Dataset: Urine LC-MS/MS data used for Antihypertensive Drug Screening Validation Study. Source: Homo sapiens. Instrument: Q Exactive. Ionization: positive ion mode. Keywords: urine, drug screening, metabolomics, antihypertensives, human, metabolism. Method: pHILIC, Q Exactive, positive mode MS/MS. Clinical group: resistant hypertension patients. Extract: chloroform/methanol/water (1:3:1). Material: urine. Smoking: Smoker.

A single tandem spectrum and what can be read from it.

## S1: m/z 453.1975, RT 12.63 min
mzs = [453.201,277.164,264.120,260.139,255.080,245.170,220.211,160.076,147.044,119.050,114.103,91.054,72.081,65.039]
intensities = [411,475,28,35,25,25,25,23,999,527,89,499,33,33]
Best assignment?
By mass alone: 114.103 C5H12N3+, 91.054 C7H7+. Often a marker: 91.054 (benzyl or tropylium); isomers are possible.
